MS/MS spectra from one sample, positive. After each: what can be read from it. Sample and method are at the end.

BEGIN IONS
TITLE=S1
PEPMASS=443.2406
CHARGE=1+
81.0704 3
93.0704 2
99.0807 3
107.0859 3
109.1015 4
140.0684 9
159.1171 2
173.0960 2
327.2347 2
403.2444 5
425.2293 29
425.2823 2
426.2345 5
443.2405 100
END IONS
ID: Likely formula C24H36O6 ([M+Na]+, ion C24H36NaO6+). RT = 237 s

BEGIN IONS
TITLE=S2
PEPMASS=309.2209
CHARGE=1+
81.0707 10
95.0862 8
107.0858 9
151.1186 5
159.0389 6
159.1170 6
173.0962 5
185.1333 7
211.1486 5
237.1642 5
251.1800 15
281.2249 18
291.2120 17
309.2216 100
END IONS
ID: Tentative composition C22H29O+. This scan alone may not settle the call. RT = 238 s.
Peak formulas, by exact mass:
  81.0707 = C6H9+
  95.0862 = C7H11+
  107.0858 = C8H11+
  159.1170 = C12H15+
  173.0962 = C12H13O+
  185.1333 = C14H17+
  211.1486 = C16H19+ (C6H10O lost)
  237.1642 = C18H21+ (C4H8O lost)
  251.1800 = C19H23+ (C3H6O lost)
  291.2120 = C22H27+ (H2O lost)
  309.2216 = precursor

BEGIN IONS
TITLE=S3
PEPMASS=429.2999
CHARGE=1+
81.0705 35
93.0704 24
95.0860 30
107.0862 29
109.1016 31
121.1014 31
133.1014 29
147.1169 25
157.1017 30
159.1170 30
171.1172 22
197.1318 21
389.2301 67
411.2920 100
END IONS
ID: Ion formula C27H41O4+; adduct and structure open. RT = 239 s.
Peak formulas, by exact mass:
  81.0705 = C6H9+
  93.0704 = C7H9+
  95.0860 = C7H11+
  107.0862 = C8H11+
  109.1016 = C8H13+
  121.1014 = C9H13+
  133.1014 = C10H13+
  147.1169 = C11H15+
  157.1017 = C12H13+
  159.1170 = C12H15+
  171.1172 = C13H15+

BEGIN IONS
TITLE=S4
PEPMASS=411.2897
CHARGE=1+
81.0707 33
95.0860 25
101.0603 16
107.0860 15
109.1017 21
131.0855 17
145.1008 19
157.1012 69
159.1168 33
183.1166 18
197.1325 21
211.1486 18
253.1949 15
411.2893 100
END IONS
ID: Likely formula C27H42O5 ([M+H-2H2O]+, ion C27H39O3+). RT = 240 s.
Peak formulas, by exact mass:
  81.0707 = C6H9+
  95.0860 = C7H11+
  101.0603 = C5H9O2+
  107.0860 = C8H11+
  109.1017 = C8H13+
  131.0855 = C10H11+
  145.1008 = C11H13+
  157.1012 = C12H13+
  159.1168 = C12H15+
  183.1166 = C14H15+
  197.1325 = C15H17+
  211.1486 = C16H19+
  253.1949 = C19H25+
  411.2893 = precursor

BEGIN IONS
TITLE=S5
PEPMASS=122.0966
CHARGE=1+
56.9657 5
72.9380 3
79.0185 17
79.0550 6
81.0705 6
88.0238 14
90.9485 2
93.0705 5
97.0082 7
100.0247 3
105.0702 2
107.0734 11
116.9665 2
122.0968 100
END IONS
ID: Ion formula C8H12N+; adduct and structure open. RT = 244 s

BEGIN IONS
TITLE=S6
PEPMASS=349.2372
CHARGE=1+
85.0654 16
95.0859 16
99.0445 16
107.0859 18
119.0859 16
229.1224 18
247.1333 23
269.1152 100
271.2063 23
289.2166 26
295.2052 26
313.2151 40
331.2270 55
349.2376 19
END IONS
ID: Likely formula C21H32O4 ([M+H]+, ion C21H33O4+). RT = 246 s.
Peak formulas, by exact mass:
  85.0654 = C5H9O+
  95.0859 = C7H11+
  99.0445 = C5H7O2+
  107.0859 = C8H11+
  119.0859 = C9H11+
  247.1333 = C15H19O3+
  271.2063 = C19H27O+ (C2H6O3 lost)
  289.2166 = C19H29O2+ (C2H4O2 lost)
  331.2270 = C21H31O3+ (H2O lost)
  349.2376 = precursor
Possible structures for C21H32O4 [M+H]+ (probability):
  CC(=O)C1(O)CCC2C3CCC4CC(O)CCC4(C)C3C(=O)CC21C, p=0.11
  Alfadolone, CC12CC(=O)C3C(CCC4CC(O)CCC43C)C1CCC2C(=O)CO, p=0.08
  CC(=O)C1CCC2C3CCC4CC(O)C(O)CC4(C)C3C(=O)CC12C, p=0.05
  other, p=0.76

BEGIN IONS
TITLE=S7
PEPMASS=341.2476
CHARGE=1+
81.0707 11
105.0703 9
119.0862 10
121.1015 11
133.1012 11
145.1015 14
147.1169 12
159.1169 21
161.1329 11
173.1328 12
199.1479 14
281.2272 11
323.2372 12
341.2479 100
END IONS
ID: Likely formula C23H36O4 ([M+H-2H2O]+, ion C23H33O2+). RT = 248 s.
Peak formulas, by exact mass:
  81.0707 = C6H9+
  105.0703 = C8H9+
  119.0862 = C9H11+
  121.1015 = C9H13+
  133.1012 = C10H13+
  145.1015 = C11H13+
  147.1169 = C11H15+
  159.1169 = C12H15+
  161.1329 = C12H17+
  173.1328 = C13H17+
  199.1479 = C15H19+
  281.2272 = C21H29+ (C2H4O2 lost)
  323.2372 = C23H31O+ (H2O lost)
  341.2479 = precursor

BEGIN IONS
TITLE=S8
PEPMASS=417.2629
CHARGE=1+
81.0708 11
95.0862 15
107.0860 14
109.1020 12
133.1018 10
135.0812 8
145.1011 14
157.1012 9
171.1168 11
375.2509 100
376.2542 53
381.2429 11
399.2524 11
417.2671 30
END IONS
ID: Tentative composition C25H37O5+. RT = 249 s

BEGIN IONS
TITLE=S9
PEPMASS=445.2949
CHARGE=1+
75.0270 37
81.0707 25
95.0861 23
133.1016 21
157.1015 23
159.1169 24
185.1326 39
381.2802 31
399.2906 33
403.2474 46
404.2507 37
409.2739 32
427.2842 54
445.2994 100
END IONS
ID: Losses from the precursor: 2 H2O to 409.2739, CH2O2 to 399.2906, CH2O2 + H2O to 381.2802. Fragments with one fitting formula: 159.1169 C12H15+, 157.1015 C12H13+, 133.1016 C10H13+, 95.0861 C7H11+. No confident formula. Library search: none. RT = 250 s

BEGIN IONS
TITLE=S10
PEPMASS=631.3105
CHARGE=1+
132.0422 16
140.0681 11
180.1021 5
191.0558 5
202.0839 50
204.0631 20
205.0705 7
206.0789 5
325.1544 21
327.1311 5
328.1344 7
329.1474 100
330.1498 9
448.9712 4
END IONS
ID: Tentative composition C33H44N4NaO7+. RT = 251 s.
Peak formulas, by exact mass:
  132.0422 = C6H7NNaO+
  140.0681 = C5H11NNaO2+
  180.1021 = C10H14NO2+
  191.0558 = C7H11O6+
  202.0839 = C10H13NNaO2+
  204.0631 = C9H11NNaO3+
  206.0789 = C9H13NNaO3+
  327.1311 = C13H19N4O6+
  328.1344 = C22H18NO2+
Possible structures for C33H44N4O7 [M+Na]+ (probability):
  CCC1=C(C)C(Cc2[nH]c(Cc3[nH]c(CC4NC(=O)C(C)=C4CCO)c(C)c3CCC(=O)O)c(CCC(=O)O)c2C)NC1=O, p=0.25
  other, p=0.75

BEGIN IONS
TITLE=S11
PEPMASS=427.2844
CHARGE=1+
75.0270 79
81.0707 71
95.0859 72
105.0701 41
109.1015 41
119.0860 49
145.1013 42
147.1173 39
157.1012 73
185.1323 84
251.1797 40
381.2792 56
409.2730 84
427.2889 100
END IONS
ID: Ion formula C27H39O4+; adduct and structure open. Class: Steroids and steroid derivatives. RT = 251 s.
Peak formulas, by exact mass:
  81.0707 = C6H9+
  95.0859 = C7H11+
  105.0701 = C8H9+
  109.1015 = C8H13+
  119.0860 = C9H11+
  145.1013 = C11H13+
  147.1173 = C11H15+
  157.1012 = C12H13+
  185.1323 = C14H17+
  251.1797 = C19H23+
  381.2792 = C26H37O2+ (CH2O2 lost)
  427.2889 = precursor

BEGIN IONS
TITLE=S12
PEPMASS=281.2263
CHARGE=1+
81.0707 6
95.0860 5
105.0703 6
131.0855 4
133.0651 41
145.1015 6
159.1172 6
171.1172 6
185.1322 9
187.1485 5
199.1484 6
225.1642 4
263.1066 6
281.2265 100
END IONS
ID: Ion formula C21H29+; adduct and structure open. This scan alone may not settle the call. RT = 252 s.
Peak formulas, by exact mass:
  81.0707 = C6H9+
  95.0860 = C7H11+
  105.0703 = C8H9+
  131.0855 = C10H11+
  145.1015 = C11H13+
  159.1172 = C12H15+
  171.1172 = C13H15+
  185.1322 = C14H17+ (C7H12 lost)
  187.1485 = C14H19+ (C7H10 lost)
  199.1484 = C15H19+ (C6H10 lost)
  225.1642 = C17H21+ (C4H8 lost)
  281.2265 = precursor

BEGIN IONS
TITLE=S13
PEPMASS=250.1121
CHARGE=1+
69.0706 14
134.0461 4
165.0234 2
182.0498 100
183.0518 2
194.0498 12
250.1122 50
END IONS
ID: Tentatively N-(3-methylbut-2-enyl)-2-methylsulfanyl-7H-purin-6-amine, CSc1nc(NCC=C(C)C)c2[nH]cnc2n1 (C11H15N5S, [M+H]+). RT = 253 s.
Peak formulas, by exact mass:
  69.0706 = C5H9+
  182.0498 = C6H8N5S+ (C5H8 lost)
  194.0498 = C7H8N5S+ (C4H8 lost)
  250.1122 = precursor
Possible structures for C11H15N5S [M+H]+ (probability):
  N-(3-methylbut-2-enyl)-2-methylsulfanyl-7H-purin-6-amine, CSc1nc(NCC=C(C)C)c2[nH]cnc2n1, p=0.62
  other, p=0.38

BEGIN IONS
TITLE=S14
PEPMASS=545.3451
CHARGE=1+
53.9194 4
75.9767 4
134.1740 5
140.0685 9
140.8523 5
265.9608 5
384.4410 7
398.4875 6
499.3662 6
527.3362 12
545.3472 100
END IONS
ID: Tentative composition C30H50NaO7+. RT = 254 s

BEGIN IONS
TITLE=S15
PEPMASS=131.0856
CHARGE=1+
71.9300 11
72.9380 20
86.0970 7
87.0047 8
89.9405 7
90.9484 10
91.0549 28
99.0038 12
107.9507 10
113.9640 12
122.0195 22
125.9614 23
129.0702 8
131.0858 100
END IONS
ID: Fragments with one fitting formula: 129.0702 C10H9+, 91.0549 C7H7+. No confident formula. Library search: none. RT = 255 s

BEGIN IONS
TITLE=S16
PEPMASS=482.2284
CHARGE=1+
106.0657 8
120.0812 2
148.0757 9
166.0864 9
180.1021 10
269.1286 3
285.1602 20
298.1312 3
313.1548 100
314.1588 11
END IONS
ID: Fragments with one fitting formula: 148.0757 C9H10NO+, 106.0657 C7H8N+. No confident formula. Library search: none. RT = 256 s

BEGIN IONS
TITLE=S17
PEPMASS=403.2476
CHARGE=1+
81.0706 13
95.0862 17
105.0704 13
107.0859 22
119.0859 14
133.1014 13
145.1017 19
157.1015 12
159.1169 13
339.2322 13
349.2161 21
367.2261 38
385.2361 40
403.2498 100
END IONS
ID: Ion formula C24H35O5+; adduct and structure open. RT = 259 s.
Peak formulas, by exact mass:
  81.0706 = C6H9+
  95.0862 = C7H11+
  105.0704 = C8H9+
  107.0859 = C8H11+
  119.0859 = C9H11+
  133.1014 = C10H13+
  145.1017 = C11H13+
  157.1015 = C12H13+
  159.1169 = C12H15+
  339.2322 = C23H31O2+ (CH2O2 + H2O lost)
  349.2161 = C24H29O2+ (3 H2O lost)
  403.2498 = precursor
Possible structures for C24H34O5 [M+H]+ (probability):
  3,12,15-Trioxo-5beta-cholan-24-oic Acid, CC(CCC(=O)O)C1CC(=O)C2C3CCC4CC(=O)CCC4(C)C3CC(=O)C12C, p=0.07
  Dehydrocholic acid, CC(CCC(=O)O)C1CCC2C3C(=O)CC4CC(=O)CCC4(C)C3CC(=O)C12C, p=0.07
  Gamabufotalin, CC12CCC(O)CC1CCC1C2C(O)CC2(C)C(c3ccc(=O)oc3)CCC12O, p=0.05
  CC(CCC(=O)O)C1CCC2C3CC(=O)C4CC(=O)CCC4(C)C3CC(=O)C12C, p=0.03
  other, p=0.78

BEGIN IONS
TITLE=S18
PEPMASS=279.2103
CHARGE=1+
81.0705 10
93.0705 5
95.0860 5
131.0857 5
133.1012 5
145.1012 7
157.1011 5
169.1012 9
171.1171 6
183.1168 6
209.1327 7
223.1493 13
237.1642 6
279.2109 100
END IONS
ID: Tentative composition C21H27+. RT = 259 s.
Peak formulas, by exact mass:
  81.0705 = C6H9+
  93.0705 = C7H9+
  95.0860 = C7H11+
  131.0857 = C10H11+
  133.1012 = C10H13+
  145.1012 = C11H13+
  157.1011 = C12H13+
  169.1012 = C13H13+
  171.1171 = C13H15+
  183.1168 = C14H15+ (C7H12 lost)
  209.1327 = C16H17+ (C5H10 lost)
  223.1493 = C17H19+ (C4H8 lost)
  237.1642 = C18H21+ (C3H6 lost)
  279.2109 = precursor

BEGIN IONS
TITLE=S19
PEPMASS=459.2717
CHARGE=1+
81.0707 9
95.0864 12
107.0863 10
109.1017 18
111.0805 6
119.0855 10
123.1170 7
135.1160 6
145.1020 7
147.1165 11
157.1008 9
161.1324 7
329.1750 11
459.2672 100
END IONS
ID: Fragments with one fitting formula: 145.1020 C11H13+, 123.1170 C9H15+, 119.0855 C9H11+, 111.0805 C7H11O+, 109.1017 C8H13+, 107.0863 C8H11+. No confident formula. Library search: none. RT = 260 s

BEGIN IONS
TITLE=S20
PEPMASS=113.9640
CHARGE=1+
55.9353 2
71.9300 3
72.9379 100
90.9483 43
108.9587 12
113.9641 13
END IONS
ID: Reads as iron adduct ion (FeC2H4NO+). RT = 260 s

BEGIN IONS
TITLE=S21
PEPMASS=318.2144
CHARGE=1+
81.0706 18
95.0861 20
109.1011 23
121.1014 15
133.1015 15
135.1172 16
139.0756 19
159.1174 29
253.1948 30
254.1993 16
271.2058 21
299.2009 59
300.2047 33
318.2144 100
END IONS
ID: Ion formula C20H29O3+; adduct and structure open. The selected precursor is its M+1 isotope peak. RT = 262 s

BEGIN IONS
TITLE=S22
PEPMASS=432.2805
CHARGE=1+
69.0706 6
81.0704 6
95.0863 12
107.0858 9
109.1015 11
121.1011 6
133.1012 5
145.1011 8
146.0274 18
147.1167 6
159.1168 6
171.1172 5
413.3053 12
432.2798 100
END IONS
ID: Tentative composition C24H40NaO5+. The selected precursor is its M+1 isotope peak. RT = 262 s

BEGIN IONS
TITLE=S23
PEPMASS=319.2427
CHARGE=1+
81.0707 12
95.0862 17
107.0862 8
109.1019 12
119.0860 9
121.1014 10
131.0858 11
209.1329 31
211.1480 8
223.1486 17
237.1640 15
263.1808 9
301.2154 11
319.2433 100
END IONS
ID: Tentative composition C24H31+. This scan alone may not settle the call. RT = 263 s.
Peak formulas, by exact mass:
  81.0707 = C6H9+
  95.0862 = C7H11+
  107.0862 = C8H11+
  109.1019 = C8H13+
  119.0860 = C9H11+
  121.1014 = C9H13+
  131.0858 = C10H11+
  209.1329 = C16H17+
  211.1480 = C16H19+
  223.1486 = C17H19+ (C7H12 lost)
  237.1640 = C18H21+ (C6H10 lost)
  263.1808 = C20H23+ (C4H8 lost)
  319.2433 = precursor

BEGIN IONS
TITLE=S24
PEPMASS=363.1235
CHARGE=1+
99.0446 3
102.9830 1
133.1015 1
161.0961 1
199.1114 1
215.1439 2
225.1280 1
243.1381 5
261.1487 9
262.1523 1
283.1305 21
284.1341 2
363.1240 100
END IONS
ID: Likely formula C17H24O5S ([M+Na]+, ion C17H24NaO5S+). This ion alone may not settle the call. RT = 264 s.
Peak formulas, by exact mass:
  99.0446 = C5H7O2+
  102.9830 = CH4NaO2S+
  133.1015 = C10H13+
  215.1439 = C15H19O+
  243.1381 = C16H19O2+
  261.1487 = C16H21O3+
  283.1305 = C16H20NaO3+ (CH4O2S lost)
  363.1240 = precursor

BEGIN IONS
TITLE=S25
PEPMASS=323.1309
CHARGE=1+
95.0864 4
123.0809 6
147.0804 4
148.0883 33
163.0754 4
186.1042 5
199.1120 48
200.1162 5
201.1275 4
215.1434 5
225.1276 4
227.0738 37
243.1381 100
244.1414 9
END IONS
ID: Fragments with one fitting formula: 123.0809 C8H11O+. Candidate ion formulas, none certain: C17H23O4S+, score 0.39. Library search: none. RT = 264 s

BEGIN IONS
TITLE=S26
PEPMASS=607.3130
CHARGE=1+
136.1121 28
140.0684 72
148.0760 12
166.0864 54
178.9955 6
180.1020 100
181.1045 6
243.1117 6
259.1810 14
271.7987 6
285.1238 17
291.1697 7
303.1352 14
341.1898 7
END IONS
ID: Likely formula C33H42N4O7 ([M+H]+, ion C33H43N4O7+). Class: Tetrapyrroles and derivatives. This scan alone may not settle the call. RT = 266 s.
Peak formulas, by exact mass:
  136.1121 = C9H14N+
  148.0760 = C9H10NO+
  166.0864 = C9H12NO2+
  180.1020 = C10H14NO2+
  259.1810 = C16H23N2O+
  285.1238 = C16H17N2O3+
  303.1352 = C16H19N2O4+

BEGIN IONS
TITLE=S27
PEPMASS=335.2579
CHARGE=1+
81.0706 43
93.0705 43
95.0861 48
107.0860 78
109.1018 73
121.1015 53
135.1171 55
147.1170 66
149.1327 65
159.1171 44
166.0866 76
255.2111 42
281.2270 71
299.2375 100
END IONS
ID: Losses from the precursor: 2 H2O to 299.2375, 3 H2O to 281.2270. Fragments with one fitting formula: 159.1171 C12H15+, 149.1327 C11H17+, 147.1170 C11H15+, 135.1171 C10H15+, 121.1015 C9H13+, 109.1018 C8H13+, 107.0860 C8H11+, 95.0861 C7H11+, 93.0705 C7H9+. No confident formula. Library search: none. RT = 267 s

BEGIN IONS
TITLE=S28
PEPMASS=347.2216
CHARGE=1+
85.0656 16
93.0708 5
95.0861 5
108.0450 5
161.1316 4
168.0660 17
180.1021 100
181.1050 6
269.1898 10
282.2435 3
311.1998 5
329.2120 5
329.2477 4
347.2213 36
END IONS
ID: Tentative composition C21H31O4+. Some main peaks are unassigned, so the spectrum may be mixed. RT = 268 s

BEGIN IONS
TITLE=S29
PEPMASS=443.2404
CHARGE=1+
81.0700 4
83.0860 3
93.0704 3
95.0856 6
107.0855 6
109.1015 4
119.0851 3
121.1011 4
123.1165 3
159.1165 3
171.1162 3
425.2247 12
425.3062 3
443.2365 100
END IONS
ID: Fragments with one fitting formula: 121.1011 C9H13+, 109.1015 C8H13+, 107.0855 C8H11+, 95.0856 C7H11+, 93.0704 C7H9+, 83.0860 C6H11+, 81.0700 C6H9+. No confident formula. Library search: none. RT = 270 s

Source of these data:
Species: Rattus norvegicus
Acquired on: Q Exactive
Study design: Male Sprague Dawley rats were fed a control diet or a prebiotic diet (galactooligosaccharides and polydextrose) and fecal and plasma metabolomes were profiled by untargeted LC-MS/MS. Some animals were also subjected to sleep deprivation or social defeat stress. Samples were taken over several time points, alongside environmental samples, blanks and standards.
Sample: latitude and longitude as deposited: 42.06 N, 87.67 W; strain: Sprague Dawley; time: time point 4; treatment: prebiotic diet (GOS and polydextrose); sleep: ad libitum; extract: methanol-water methanol-water (1:1); method: C18 reverse phase, positive mode, Q Exactive; material: feces
Project: ONR Primary - Stool and Plasma
Tags: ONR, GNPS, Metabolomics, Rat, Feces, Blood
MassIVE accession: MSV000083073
